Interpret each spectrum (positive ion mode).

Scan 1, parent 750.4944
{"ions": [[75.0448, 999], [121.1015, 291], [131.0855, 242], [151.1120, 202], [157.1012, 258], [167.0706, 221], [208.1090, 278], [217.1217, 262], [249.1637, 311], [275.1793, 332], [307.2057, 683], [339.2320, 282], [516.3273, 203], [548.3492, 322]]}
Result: Low-mass fragments fit 167.0706 C9H11O3+, 157.1012 C12H13+, 151.1120 C10H15O+, 131.0855 C10H11+. No confident formula. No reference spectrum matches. RT = 11.8 min

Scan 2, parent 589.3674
{"ions": [[83.0498, 186, "C5H7O+"], [119.0861, 289, "C9H11+"], [133.1015, 562], [149.0964, 219], [171.1166, 211, "C13H15+"], [175.0756, 325, "C11H11O2+"], [187.1116, 202, "C13H15O+"], [189.1278, 206, "C13H17O+"], [201.1274, 204, "C14H17O+"], [275.1805, 316], [325.1794, 286, "C21H25O3+"], [351.1978, 188], [557.3416, 435, "C40H45O2+ (CH4O lost)"], [589.3686, 999, "C41H49O3+ (precursor)"]]}
Result: Best ion formula, uncertain: C41H49O3+. (p = 0.62). RT = 12.0 min

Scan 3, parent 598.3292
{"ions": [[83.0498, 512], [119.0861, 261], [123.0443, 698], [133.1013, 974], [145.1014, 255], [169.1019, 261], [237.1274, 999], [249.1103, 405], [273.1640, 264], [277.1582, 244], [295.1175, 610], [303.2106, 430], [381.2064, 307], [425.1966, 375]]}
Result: Low-mass fragments fit 123.0443 C7H7O2+. Candidate ion formulas, none certain: C34H49NO6P+ 0.32. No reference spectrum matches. RT = 11.9 min

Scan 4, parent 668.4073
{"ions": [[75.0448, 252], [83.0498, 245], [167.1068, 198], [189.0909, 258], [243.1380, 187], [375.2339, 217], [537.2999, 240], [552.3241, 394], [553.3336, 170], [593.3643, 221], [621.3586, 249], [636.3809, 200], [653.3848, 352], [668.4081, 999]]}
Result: Neutral losses: CH4O to 636.3809. Low-mass fragments fit 167.1068 C10H15O2+. No confident formula. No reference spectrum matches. RT = 12.0 min

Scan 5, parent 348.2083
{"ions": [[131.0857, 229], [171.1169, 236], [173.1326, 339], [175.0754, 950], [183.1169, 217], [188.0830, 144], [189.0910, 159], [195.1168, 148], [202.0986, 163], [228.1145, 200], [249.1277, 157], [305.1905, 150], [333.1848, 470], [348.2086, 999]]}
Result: Likely calcium adduct ion: CaC18H32N2O2+. (p = 0.52). RT = 12.0 min

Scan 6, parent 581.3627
{"ions": [[93.0703, 344, "C7H9+"], [105.0703, 379, "C8H9+"], [107.0859, 371, "C8H11+"], [119.0858, 753, "C9H11+"], [121.1015, 999], [133.1014, 559], [135.0806, 688], [145.1013, 350], [147.0804, 337, "C10H11O+"], [149.0963, 632], [157.1013, 564, "C12H13+"], [171.1168, 431, "C13H15+"], [175.0755, 367, "C11H11O2+"], [189.1274, 419, "C13H17O+"]]}
Result: Best ion formula, uncertain: C39H49O4+. (p = 0.52). RT = 11.9 min

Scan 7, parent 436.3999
{"ions": [[75.0447, 40], [83.0863, 37], [85.1018, 176, "C6H13+"], [89.0603, 999], [97.1018, 40, "C7H13+"], [107.0708, 62, "C4H11O3+"], [133.0862, 436], [151.0966, 58, "C6H15O4+"], [177.1125, 114], [195.1228, 380, "C8H19O5+"], [419.3734, 414, "C24H51O5+ (NH3 lost)"]]}
Result: [M+NH4]+ of C24H50O5; probably 2-[2-[2-(2-hexadecoxyethoxy)ethoxy]ethoxy]ethanol, CCCCCCCCCCCCCCCCOCCOCCOCCOCCO or a near isomer. Class: Organooxygen compounds. (p = 0.73). RT = 11.9 min.
Chance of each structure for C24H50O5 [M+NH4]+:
2-[2-[2-(2-hexadecoxyethoxy)ethoxy]ethoxy]ethanol, CCCCCCCCCCCCCCCCOCCOCCOCCOCCO 0.73
not listed 0.27

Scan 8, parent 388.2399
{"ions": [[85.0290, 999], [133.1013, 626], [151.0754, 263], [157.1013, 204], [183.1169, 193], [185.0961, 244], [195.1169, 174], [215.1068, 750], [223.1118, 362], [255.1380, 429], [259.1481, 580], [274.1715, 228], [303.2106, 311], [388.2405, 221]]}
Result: Low-mass fragments fit 157.1013 C12H13+, 151.0754 C9H11O2+. No confident formula. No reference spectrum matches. RT = 11.8 min

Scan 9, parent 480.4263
{"ions": [[83.0861, 45, "C6H11+"], [85.1018, 182, "C6H13+"], [89.0603, 999], [97.1017, 56, "C7H13+"], [111.1171, 36], [133.0861, 560], [151.0967, 46, "C6H15O4+"], [177.1122, 126], [195.1228, 32], [239.1490, 228, "C10H23O6+"], [313.3099, 40], [463.3997, 292, "C26H55O6+ (NH3 lost)"]]}
Result: [M+NH4]+ of C26H54O6; a weak lead is 2-[2-[2-[2-(2-hexadecoxyethoxy)ethoxy]ethoxy]ethoxy]ethanol, CCCCCCCCCCCCCCCCOCCOCCOCCOCCOCCO or something close to it. (p = 0.69). RT = 11.9 min.
Chance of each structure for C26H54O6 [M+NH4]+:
2-[2-[2-[2-(2-hexadecoxyethoxy)ethoxy]ethoxy]ethoxy]ethanol, CCCCCCCCCCCCCCCCOCCOCCOCCOCCOCCO 0.69
not listed 0.31

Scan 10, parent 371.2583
{"ions": [[75.0448, 805, "C3H7O2+"], [121.1015, 355], [131.0858, 419, "C10H11+"], [151.1119, 331, "C10H15O+"], [157.1014, 409, "C12H13+"], [209.1328, 272, "C16H17+ (C8H18O3 lost)"], [217.1223, 404, "C14H17O2+ (C10H18O lost)"], [245.1328, 229], [249.1638, 301], [251.1430, 244], [260.1562, 349], [275.1796, 621, "C21H23+ (C3H12O3 lost)"], [307.2057, 999, "C22H27O+ (C2H8O2 lost)"], [339.2318, 338, "C23H31O2+ (CH4O lost)"]]}
Result: Best ion formula, uncertain: C24H35O3+. (p = 0.89). RT = 11.7 min

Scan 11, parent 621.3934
{"ions": [[119.0859, 202, "C9H11+"], [133.1013, 226], [135.0806, 220], [143.0857, 186, "C11H11+"], [219.1171, 165, "C17H15+"], [220.1248, 176, "C17H16+•"], [234.1403, 266, "C18H18+•"], [245.1326, 278, "C19H17+"], [249.1639, 999, "C19H21+"], [260.1559, 538, "C20H20+•"], [275.1794, 357, "C21H23+"], [307.2057, 227, "C22H27O+"], [313.1800, 515, "C20H25O3+"], [589.3664, 187, "C41H49O3+ (CH4O lost)"]]}
Result: Best ion formula, uncertain: C42H53O4+. (p = 0.88). RT = 12.0 min

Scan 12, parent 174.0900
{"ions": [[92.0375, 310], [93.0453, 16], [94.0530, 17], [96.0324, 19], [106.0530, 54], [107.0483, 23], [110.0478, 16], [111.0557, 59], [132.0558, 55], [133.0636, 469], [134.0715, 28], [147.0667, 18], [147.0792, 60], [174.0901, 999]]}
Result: Neutral losses: HCN to 147.0792. Low-mass fragments fit 134.0715 C7H8N3+, 132.0558 C7H6N3+. No confident formula. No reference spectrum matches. RT = 12.0 min

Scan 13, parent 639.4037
{"ions": [[75.0448, 545, "C3H7O2+"], [107.0860, 142, "C8H11+"], [119.0857, 131, "C9H11+"], [133.1014, 254], [135.0807, 247], [139.0755, 207, "C8H11O2+"], [149.0599, 246, "C9H9O2+"], [163.0755, 156, "C10H11O2+"], [187.1119, 130, "C13H15O+"], [275.1805, 175], [549.3328, 999], [575.3528, 251, "C40H47O3+ (C2H8O2 lost)"], [607.3795, 424, "C41H51O4+ (CH4O lost)"], [639.4045, 713, "C42H55O5+ (precursor)"]]}
Result: Best ion formula, uncertain: C42H55O5+. This ion alone may not settle the call. (p = 0.75). RT = 12.1 min

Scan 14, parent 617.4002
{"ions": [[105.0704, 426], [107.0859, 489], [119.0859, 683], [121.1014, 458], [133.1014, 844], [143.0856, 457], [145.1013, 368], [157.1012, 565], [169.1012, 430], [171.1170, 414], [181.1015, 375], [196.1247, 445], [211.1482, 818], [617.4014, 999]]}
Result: Low-mass fragments fit 171.1170 C13H15+, 169.1012 C13H13+, 157.1012 C12H13+, 143.0856 C11H11+, 119.0859 C9H11+, 107.0859 C8H11+, 105.0704 C8H9+. Candidate ion formulas, none certain: C43H53O3+ 0.37; C31H57N2O10+ 0.15. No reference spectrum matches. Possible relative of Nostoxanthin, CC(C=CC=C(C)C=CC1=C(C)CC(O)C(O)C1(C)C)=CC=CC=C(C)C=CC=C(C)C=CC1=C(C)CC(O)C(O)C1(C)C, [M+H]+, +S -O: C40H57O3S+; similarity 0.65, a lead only. RT = 11.7 min

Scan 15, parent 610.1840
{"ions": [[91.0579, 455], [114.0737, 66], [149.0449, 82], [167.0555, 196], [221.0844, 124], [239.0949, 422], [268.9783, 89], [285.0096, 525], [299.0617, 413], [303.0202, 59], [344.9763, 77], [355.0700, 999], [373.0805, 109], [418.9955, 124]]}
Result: Likely siloxane background ion. (p = 0.95). RT = 12.0 min

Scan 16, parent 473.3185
{"ions": [[109.0651, 30], [147.1168, 47, "C11H15+"], [149.0962, 37], [215.1431, 30], [249.0675, 254, "C13H14O3P+"], [305.1299, 453, "C17H22O3P+ (C12H24 lost)"], [361.1927, 999, "C21H30O3P+ (C8H16 lost)"], [417.2553, 348, "C25H38O3P+ (C4H8 lost)"], [473.3239, 83]]}
Result: C29H46O3P+; most likely C29H45O3P as [M+H]+. No structure assigned. (p = 0.89). RT = 11.9 min.
Chance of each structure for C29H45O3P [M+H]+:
CC(C)(C)c1ccc(OP(C)(=O)Oc2ccc(C(C)(C)C)cc2C(C)(C)C)c(C(C)(C)C)c1 0.25
bis(2,4-ditert-butylphenyl) methyl phosphite, COP(Oc1ccc(C(C)(C)C)cc1C(C)(C)C)Oc1ccc(C(C)(C)C)cc1C(C)(C)C 0.14
Cc1cc(C(C)(C)C)c(OP(O)Oc2ccc(C(C)(C)C)cc2C(C)(C)C)c(C(C)(C)C)c1 0.11
not listed 0.50

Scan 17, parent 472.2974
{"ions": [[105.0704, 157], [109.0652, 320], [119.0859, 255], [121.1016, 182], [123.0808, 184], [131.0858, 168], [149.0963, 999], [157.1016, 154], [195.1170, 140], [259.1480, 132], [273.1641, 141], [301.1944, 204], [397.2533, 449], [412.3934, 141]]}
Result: Low-mass fragments fit 157.1016 C12H13+, 131.0858 C10H11+, 119.0859 C9H11+, 109.0652 C7H9O+. No confident formula. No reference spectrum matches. RT = 12.0 min

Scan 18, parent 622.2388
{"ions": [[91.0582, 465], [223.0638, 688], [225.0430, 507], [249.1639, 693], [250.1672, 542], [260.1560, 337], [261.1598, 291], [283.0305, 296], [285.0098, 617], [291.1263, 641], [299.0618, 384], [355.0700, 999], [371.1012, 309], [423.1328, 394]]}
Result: No confident formula. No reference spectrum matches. RT = 11.9 min

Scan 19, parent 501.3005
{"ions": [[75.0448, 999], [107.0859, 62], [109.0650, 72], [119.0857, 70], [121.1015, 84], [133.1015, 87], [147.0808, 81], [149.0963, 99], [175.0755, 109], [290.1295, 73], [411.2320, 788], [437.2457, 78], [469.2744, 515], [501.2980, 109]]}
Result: Neutral losses: CH4O to 469.2744. Low-mass fragments fit 119.0857 C9H11+, 109.0650 C7H9O+, 107.0859 C8H11+. No confident formula. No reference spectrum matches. RT = 11.8 min

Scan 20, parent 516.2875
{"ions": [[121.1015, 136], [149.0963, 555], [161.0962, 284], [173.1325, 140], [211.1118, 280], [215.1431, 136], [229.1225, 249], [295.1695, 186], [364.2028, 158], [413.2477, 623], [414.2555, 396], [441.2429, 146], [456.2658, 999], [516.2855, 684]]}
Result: Neutral losses: C2H4O2 to 456.2658. Low-mass fragments fit 173.1325 C13H17+. Candidate ion formulas, none certain: C29H43NO5P+ 0.25. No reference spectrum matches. RT = 11.8 min

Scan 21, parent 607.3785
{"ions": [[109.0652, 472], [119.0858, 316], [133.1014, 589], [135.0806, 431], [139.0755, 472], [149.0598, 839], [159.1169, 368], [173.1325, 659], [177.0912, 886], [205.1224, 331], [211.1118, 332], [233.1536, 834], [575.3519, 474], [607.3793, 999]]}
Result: Neutral losses: CH4O to 575.3519. Candidate ion formulas, none certain: C41H51O4+ 0.64. The first would be C41H50O4 as [M+H]+. Under C41H51O4+: peaks explained: 575.3519 C40H47O3+, 233.1536 C15H21O2+, 211.1118 C15H15O+, 205.1224 C13H17O2+, 177.0912 C11H13O2+, 173.1325 C13H17+, 159.1169 C12H15+, 149.0598 C9H9O2+, 139.0755 C8H11O2+, 119.0858 C9H11+, 109.0652 C7H9O+. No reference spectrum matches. RT = 12.0 min

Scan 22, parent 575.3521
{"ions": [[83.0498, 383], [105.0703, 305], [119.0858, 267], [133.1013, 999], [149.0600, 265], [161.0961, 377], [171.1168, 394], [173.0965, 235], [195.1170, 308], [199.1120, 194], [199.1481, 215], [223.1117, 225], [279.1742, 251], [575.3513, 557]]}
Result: Low-mass fragments fit 171.1168 C13H15+, 119.0858 C9H11+, 105.0703 C8H9+. No confident formula. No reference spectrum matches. RT = 12.0 min

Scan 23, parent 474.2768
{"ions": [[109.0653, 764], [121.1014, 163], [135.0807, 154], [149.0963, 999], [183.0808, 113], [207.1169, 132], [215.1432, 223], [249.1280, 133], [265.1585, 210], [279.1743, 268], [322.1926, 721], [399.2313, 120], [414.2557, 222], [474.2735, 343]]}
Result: Neutral losses: C2H4O2 to 414.2557. Candidate ion formulas, none certain: C27H41NO4P+ 0.84. The first would be C27H40NO4P as [M+H]+. Under C27H41NO4P+: fragment formulas: 279.1743 C20H23O+, 265.1585 C19H21O+, 249.1280 C18H17O+, 215.1432 C15H19O+, 207.1169 C16H15+, 183.0808 C13H11O+, 109.0653 C7H9O+. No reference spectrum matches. RT = 11.8 min

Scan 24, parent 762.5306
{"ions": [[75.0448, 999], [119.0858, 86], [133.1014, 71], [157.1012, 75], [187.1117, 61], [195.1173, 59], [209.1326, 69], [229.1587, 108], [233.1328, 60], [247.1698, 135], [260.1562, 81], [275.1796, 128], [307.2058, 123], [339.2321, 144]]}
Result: Low-mass fragments fit 157.1012 C12H13+, 119.0858 C9H11+. No confident formula. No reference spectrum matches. RT = 11.7 min

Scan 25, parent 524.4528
{"ions": [[83.0862, 51, "C6H11+"], [85.1018, 184, "C6H13+"], [89.0603, 999], [97.1017, 70, "C7H13+"], [111.1172, 39], [117.0914, 35], [133.0861, 513], [177.1122, 165], [283.1750, 131, "C12H27O7+"], [313.3103, 56], [507.4256, 199, "C28H59O7+ (NH3 lost)"]]}
Result: [M+NH4]+ of C28H58O7; a weak lead is CCCCCCCCCCCCCCCCOCCOCCOCCOCCOCCOCCO or something close to it. Class: Organooxygen compounds. (p = 0.57). RT = 11.9 min.
Chance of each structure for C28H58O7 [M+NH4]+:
CCCCCCCCCCCCCCCCOCCOCCOCCOCCOCCOCCO 0.57
not listed 0.43

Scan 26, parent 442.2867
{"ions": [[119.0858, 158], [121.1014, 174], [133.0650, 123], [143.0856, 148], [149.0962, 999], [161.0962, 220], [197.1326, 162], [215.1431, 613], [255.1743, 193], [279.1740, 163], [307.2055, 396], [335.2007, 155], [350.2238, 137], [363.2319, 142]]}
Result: Low-mass fragments fit 143.0856 C11H11+, 119.0858 C9H11+. Candidate ion formulas, none certain: C28H41ClNO+ 0.14. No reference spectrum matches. RT = 12.0 min

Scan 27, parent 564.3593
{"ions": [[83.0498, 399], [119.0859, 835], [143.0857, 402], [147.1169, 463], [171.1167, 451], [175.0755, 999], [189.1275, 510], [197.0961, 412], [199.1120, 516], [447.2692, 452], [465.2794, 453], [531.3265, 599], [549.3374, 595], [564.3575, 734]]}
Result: Low-mass fragments fit 171.1167 C13H15+, 147.1169 C11H15+, 143.0857 C11H11+, 119.0859 C9H11+. No confident formula. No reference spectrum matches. RT = 11.8 min

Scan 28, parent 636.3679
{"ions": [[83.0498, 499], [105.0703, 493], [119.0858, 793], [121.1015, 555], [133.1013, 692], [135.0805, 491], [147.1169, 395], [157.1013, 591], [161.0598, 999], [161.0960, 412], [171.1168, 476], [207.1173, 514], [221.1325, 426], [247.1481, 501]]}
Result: Low-mass fragments fit 171.1168 C13H15+, 157.1013 C12H13+, 147.1169 C11H15+, 119.0858 C9H11+, 105.0703 C8H9+. Candidate ion formulas, none certain: C41H50NO5+ 0.35. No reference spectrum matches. RT = 11.9 min

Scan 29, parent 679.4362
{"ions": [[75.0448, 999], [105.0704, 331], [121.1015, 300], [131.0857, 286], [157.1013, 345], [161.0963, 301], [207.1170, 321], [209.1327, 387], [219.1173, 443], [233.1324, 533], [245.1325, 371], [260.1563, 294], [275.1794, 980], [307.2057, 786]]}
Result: Low-mass fragments fit 157.1013 C12H13+, 131.0857 C10H11+, 105.0704 C8H9+. No confident formula. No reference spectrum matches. RT = 11.7 min

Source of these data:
Organism listed for the study: Bacillariophyta
MS platform: Q Exactive
Preparation in this study: Culture extracts concentrated by PPL solid-phase extraction; analysed on a Q Exactive LC-MS.
Extract: PPL solid-phase extraction
Study: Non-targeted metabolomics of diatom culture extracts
